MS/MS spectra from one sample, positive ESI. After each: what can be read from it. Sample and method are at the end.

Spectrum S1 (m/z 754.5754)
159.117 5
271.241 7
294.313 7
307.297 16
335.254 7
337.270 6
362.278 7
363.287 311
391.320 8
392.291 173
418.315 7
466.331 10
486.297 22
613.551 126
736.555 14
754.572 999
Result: Tentatively the lipid PE O-38:4 (C43H80NO7P, [M+H]+). (p = 0.60). Elutes at 7.5 min.
Assigned peaks: 307.297 = C21H39O+ | 363.287 = C23H39O3+ | 392.291 = C20H43NO4P+ | 486.297 = C25H45NO6P+ | 613.551 = C41H73O3+ loss of C2H8NO4P | 754.572 = precursor

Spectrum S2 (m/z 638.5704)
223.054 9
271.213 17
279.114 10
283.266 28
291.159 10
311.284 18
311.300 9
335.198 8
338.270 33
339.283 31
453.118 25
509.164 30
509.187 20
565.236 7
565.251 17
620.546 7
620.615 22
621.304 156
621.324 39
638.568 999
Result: Tentative composition C39H76NO5+. Elutes at 7.5 min.

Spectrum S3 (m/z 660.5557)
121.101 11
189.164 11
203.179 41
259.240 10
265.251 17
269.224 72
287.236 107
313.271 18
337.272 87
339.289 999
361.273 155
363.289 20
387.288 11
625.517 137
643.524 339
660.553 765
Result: Tentative composition C39H75NNaO5+. This ion alone may not settle the call. (p = 0.79). Elutes at 7.5 min.
Assigned peaks: 203.179 = C15H23+ | 643.524 = C39H72NaO5+ loss of NH3 | 660.553 = precursor

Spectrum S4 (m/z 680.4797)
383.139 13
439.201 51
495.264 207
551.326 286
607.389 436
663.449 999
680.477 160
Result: [M+NH4]+ of C42H63O4P, probably Tris(2,4-di-tert-butylphenyl)phosphate, CC(C)(C)c1ccc(OP(=O)(Oc2ccc(C(C)(C)C)cc2C(C)(C)C)Oc2ccc(C(C)(C)C)cc2C(C)(C)C)c(C(C)(C)C)c1. Class: Organic phosphoric acids and derivatives. (p = 0.73). Elutes at 7.6 min.
Ranked candidates for C42H63O4P [M+NH4]+: Tris(2,4-di-tert-butylphenyl)phosphate, CC(C)(C)c1ccc(OP(=O)(Oc2ccc(C(C)(C)C)cc2C(C)(C)C)Oc2ccc(C(C)(C)C)cc2C(C)(C)C)c(C(C)(C)C)c1: 0.73 | tris(3,5-ditert-butylphenyl) phosphate, CC(C)(C)c1cc(OP(=O)(Oc2cc(C(C)(C)C)cc(C(C)(C)C)c2)Oc2cc(C(C)(C)C)cc(C(C)(C)C)c2)cc(C(C)(C)C)c1: 0.04 | none of these: 0.23
Assigned peaks: 439.201 = C26H32O4P+ | 495.264 = C30H40O4P+ loss of C12H27N | 551.326 = C34H48O4P+ loss of C8H19N | 607.389 = C38H56O4P+ loss of C4H11N | 663.449 = C42H64O4P+ loss of NH3 | 680.477 = precursor

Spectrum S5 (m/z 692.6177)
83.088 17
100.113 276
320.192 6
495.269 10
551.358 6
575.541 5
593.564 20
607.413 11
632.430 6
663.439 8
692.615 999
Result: Ion C43H82NO5+, likely [M+H]+ of C43H81NO5; structure open. Class: Glycerolipids. (p = 0.81). Elutes at 7.6 min.
Assigned peaks: 100.113 = C6H14N+ | 593.564 = C42H73O+ loss of CH9NO4 | 692.615 = precursor

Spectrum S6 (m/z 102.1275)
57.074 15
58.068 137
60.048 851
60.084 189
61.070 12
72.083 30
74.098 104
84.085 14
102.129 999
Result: Tentative composition C6H16N+. Much of the strong signal is not assigned to this ion. Elutes at 7.6 min.

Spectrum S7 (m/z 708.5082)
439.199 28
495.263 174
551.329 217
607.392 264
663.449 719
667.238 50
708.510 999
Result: Neutral losses: C2H7N to 663.449. Candidate ion formulas, none certain: C42H72NNaO4P+, score 0.09. Elutes at 7.6 min.

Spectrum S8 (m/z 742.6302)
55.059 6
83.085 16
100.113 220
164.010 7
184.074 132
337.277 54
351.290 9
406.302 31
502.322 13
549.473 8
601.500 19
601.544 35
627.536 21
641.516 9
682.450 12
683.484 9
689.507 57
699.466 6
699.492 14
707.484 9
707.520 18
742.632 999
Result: By mass alone: 100.113 C6H14N+, 83.085 C6H11+. Elutes at 7.6 min.

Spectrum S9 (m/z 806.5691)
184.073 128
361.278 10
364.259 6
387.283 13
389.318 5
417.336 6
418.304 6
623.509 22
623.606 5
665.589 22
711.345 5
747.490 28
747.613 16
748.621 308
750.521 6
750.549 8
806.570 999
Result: Tentative composition C46H81NO8P+. This scan alone may not settle the call. Elutes at 7.6 min.

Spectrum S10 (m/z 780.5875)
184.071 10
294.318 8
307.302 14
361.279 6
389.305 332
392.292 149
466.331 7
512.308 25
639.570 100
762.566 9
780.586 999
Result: Tentatively the lipid PE O-40:5 (C45H82NO7P, [M+H]+). (p = 0.52). Elutes at 7.6 min.
Assigned peaks: 389.305 = C25H41O3+ | 639.570 = C43H75O3+ loss of C2H8NO4P | 780.586 = precursor

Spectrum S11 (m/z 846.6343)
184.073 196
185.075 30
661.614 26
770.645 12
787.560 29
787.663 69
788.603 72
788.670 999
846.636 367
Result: Tentative composition C48H90NNaO7P+. This scan alone may not settle the call. Much of the strong signal is not assigned to this ion. Elutes at 7.6 min.

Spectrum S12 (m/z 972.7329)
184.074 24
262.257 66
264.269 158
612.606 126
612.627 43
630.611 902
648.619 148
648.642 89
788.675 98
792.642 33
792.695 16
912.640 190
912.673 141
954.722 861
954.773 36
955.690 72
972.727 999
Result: Ion formula C54H102NO13+; adduct and structure open. (p = 1.00). Elutes at 7.7 min.
Assigned peaks: 264.269 = C18H34N+ | 612.606 = C42H78NO+ | 612.627 = C39H82NO3+ | 788.675 = C49H90NO6+ loss of C5H12O7 | 912.673 = C51H94NO12+ loss of C3H8O | 954.722 = C54H100NO12+ loss of H2O | 972.727 = precursor

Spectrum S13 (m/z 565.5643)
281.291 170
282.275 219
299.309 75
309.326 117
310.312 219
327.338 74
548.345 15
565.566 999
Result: Tentative composition C36H73N2O2+. The call may need more than this one scan. Elutes at 7.7 min.

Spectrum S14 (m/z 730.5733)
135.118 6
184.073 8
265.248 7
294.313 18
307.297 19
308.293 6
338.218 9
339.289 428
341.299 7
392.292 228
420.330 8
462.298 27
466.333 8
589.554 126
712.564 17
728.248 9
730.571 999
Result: Tentatively the lipid PE O-36:2 (C41H80NO7P, [M+H]+). (p = 0.55). Elutes at 7.7 min.
Assigned peaks: 339.289 = C21H39O3+ | 392.292 = C20H43NO4P+ | 462.298 = C23H45NO6P+ | 589.554 = C39H73O3+ loss of C2H8NO4P | 730.571 = precursor

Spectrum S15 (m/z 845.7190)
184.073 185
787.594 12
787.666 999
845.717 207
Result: Tentative composition C48H97N2O9+. This ion alone may not settle the call. (p = 0.70). Elutes at 7.7 min.
Assigned peaks: 184.073 = C9H12O4+• | 787.666 = C46H91O9+ loss of C2H6N2 | 845.717 = precursor

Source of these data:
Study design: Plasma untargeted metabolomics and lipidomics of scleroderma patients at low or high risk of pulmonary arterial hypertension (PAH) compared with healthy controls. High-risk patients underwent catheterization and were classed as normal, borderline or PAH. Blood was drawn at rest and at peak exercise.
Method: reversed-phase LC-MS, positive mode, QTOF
Run type: pooled QC
Data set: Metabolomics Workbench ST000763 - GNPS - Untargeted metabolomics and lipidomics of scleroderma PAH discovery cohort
